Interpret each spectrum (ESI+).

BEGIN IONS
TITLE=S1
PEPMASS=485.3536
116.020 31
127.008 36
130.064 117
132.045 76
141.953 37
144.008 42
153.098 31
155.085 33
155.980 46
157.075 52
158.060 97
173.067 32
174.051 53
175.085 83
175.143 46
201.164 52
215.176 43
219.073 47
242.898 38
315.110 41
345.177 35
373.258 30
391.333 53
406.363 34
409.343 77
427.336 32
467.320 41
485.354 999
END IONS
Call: Best ion formula, uncertain: C29H50NaO4+. This ion alone may not settle the call. RT = 8.2 min

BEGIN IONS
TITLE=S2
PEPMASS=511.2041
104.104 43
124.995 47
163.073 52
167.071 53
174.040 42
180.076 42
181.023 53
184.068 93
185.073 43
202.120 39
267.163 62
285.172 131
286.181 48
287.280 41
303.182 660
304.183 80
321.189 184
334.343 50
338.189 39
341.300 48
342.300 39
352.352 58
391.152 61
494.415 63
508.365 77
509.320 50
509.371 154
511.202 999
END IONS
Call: Best ion formula, uncertain: C30H32NaO6+. This ion alone may not settle the call. RT = 7.6 min

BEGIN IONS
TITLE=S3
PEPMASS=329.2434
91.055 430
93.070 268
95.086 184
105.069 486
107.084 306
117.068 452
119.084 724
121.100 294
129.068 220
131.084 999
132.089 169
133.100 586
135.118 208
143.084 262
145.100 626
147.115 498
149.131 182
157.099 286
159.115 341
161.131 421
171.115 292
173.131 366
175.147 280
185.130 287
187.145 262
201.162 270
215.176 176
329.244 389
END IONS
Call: Assigned ions: 147.115 C11H15+, 145.100 C11H13+, 133.100 C10H13+, 131.084 C10H11+, 119.084 C9H11+, 105.069 C8H9+. The ion is C22H33O2+. RT = 7.8 min

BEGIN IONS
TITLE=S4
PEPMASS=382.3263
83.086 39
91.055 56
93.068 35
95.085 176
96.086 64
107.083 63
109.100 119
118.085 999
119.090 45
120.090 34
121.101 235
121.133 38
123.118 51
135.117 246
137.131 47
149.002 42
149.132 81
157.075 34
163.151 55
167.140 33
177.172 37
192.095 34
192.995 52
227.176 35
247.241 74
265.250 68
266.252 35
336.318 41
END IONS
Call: Fragments: 135.117 C10H15+, 121.101 C9H13+, 118.085 C5H12NO2+. Tentatively the lipid FA 18:1 amide of valine (C23H43NO3, [M+H]+). RT = 8.1 min

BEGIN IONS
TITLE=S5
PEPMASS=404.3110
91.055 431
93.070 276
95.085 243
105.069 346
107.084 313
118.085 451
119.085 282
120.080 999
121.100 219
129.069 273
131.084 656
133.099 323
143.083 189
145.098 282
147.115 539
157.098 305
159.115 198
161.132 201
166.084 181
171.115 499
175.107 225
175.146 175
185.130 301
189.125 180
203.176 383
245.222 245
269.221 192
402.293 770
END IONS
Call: Best ion formula, uncertain: C25H42NO3+. RT = 7.7 min

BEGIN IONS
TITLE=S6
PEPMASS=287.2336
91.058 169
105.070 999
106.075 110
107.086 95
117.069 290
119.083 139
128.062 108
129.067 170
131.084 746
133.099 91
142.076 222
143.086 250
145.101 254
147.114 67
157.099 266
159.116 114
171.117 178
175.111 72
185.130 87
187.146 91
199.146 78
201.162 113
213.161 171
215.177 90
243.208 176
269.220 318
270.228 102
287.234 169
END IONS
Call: Peaks explained: 131.084 C10H11+, 105.070 C8H9+. Likely formula C20H32O2 ([M+H-H2O]+, ion C20H31O+). RT = 7.9 min

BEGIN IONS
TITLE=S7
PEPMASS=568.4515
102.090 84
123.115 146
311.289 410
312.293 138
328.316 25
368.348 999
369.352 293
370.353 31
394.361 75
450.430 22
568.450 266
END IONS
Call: Best ion formula, uncertain: C33H62NO6+. A better scan would help confirm this. RT = 7.6 min

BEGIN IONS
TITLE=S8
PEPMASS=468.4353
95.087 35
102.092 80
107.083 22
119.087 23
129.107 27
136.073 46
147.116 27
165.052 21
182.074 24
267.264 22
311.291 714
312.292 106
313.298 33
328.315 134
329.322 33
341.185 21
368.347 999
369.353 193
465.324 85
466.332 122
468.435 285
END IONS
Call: The ion is C29H58NO3+. Likely class: Fatty Acyls. A better scan would help confirm this. RT = 7.5 min

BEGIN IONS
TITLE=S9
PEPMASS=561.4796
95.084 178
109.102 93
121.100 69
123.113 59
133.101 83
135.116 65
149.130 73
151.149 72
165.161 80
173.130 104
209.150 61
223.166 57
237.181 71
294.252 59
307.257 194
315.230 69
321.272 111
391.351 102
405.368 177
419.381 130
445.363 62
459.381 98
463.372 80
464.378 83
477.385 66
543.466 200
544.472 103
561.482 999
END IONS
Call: Best ion formula, uncertain: C36H65O4+. A better scan would help confirm this. RT = 8.1 min

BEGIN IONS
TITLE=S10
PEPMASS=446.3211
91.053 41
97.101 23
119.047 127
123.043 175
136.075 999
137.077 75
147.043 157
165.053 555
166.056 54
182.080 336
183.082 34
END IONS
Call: Best ion formula, uncertain: C27H44NO4+. A better scan would help confirm this. RT = 7.6 min

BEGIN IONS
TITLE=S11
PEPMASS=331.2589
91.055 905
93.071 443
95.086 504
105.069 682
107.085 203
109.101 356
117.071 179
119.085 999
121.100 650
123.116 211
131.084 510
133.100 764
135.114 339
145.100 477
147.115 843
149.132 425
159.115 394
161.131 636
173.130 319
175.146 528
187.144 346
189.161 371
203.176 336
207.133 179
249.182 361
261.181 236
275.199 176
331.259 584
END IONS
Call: Losses from the precursor: C4H8 to 275.199. Peaks explained: 119.085 C9H11+, 91.055 C7H7+. Likely formula C22H34O2 ([M+H]+, ion C22H35O2+). Likely class: Fatty Acyls. RT = 8.0 min

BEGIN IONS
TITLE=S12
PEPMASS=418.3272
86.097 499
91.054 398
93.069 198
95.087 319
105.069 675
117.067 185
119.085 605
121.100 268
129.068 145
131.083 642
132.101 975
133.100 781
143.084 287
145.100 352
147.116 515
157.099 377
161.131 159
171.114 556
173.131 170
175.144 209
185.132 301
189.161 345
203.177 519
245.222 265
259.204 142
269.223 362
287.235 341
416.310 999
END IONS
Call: Likely the lipid FA 20:4 amide of leucine (C26H43NO3, [M+H]+). RT = 7.9 min

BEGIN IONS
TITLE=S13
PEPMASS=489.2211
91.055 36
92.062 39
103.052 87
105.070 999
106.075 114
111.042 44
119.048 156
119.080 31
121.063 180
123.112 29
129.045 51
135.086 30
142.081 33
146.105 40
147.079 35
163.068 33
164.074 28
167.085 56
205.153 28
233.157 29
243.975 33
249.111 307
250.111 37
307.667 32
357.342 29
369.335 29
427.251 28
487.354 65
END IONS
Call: Best ion formula, uncertain: C30H33O6+. This ion alone may not settle the call. RT = 7.5 min

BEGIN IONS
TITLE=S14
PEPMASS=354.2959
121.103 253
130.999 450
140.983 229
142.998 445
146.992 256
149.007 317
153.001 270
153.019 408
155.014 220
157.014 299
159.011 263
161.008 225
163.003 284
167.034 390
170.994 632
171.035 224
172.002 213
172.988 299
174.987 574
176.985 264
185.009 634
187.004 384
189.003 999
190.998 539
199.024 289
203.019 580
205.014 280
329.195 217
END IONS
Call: Best ion formula, uncertain: C21H40NO3+. A better scan would help confirm this. Much of the strong signal is not assigned to this ion. RT = 7.7 min

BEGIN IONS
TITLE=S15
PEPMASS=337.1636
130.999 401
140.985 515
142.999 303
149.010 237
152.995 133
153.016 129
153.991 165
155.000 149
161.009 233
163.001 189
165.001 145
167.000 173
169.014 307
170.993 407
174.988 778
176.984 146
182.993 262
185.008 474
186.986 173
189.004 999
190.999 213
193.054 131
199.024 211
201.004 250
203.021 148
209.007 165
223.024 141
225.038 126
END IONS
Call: Reads as metal adduct ion. RT = 7.9 min

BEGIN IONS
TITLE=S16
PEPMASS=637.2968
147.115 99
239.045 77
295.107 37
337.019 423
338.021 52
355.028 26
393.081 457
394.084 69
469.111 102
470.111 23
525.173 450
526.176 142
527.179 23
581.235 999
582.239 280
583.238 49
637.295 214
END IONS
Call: Losses from the precursor: C4H8 to 581.235. Main product ions: 581.235 C29H43O8P2+, 393.081 C15H23O8P2+, 147.115 C11H15+. Best ion formula, uncertain: C33H51O8P2+. RT = 8.1 min.
Chance of each structure for C33H50O8P2 [M+H]+: CC(C)(C)c1ccc(OP2(=O)OCC3(CO2)COP(=O)(Oc2ccc(C(C)(C)C)cc2C(C)(C)C)OC3)c(C(C)(C)C)c1 47%; other 53%

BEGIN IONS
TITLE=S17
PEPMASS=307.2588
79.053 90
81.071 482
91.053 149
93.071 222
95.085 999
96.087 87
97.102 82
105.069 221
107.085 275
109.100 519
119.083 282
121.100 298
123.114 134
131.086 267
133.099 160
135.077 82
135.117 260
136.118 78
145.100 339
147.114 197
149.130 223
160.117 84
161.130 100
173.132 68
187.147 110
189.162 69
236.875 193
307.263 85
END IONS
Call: Tentatively the lipid FA 20:3 (C20H34O2, [M+H]+). A better scan would help confirm this. RT = 8.1 min

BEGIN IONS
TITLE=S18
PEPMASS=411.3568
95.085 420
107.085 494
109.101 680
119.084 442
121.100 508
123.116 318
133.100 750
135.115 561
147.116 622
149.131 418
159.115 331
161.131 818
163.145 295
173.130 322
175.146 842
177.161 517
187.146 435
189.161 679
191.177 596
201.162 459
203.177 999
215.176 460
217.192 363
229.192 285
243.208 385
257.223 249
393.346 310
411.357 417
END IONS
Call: Losses from the precursor: H2O to 393.346. Peaks explained: 175.146 C13H19+, 161.131 C12H17+, 133.100 C10H13+, 109.101 C8H13+. Likely formula C29H46O ([M+H]+, ion C29H47O+). Likely class: Prenol lipids. RT = 8.1 min.
Chance of each structure for C29H46O [M+H]+: CC1(C)CCC2CCC3(C)C(=CCC4C5(C)CCC(=O)C(C)(C)C5CCC43C)C2C1 29%; CC1CCC2(C)CCC3(C)C(=CCC4C5(C)CCC(=O)C(C)C5CCC43C)C2C1C 3%; other 68%

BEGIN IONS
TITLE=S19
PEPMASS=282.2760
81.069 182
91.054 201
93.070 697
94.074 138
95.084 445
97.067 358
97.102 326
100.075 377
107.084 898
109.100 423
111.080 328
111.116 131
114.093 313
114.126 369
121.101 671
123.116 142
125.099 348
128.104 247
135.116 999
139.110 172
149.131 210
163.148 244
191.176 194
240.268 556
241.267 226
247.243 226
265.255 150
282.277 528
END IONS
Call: Losses from the precursor: C2H2O to 240.268. Main product ions: 135.116 C10H15+, 107.084 C8H11+. Likely formula C18H35NO ([M+H]+, ion C18H36NO+). Likely class: Fatty Acyls. RT = 7.9 min

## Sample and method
Species: Mus musculus
Acquired on: impact
Study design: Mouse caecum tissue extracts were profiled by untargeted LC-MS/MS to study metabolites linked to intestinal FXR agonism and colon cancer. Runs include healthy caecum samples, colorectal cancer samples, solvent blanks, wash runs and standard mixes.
Material: caecum tissue
Method: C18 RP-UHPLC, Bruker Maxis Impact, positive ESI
Extract: methanol-water (1:1)
Health: healthy
Dataset: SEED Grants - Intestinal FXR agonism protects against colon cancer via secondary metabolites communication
Tags: SEED Grants, Mouse, GNPS, Metabolomics
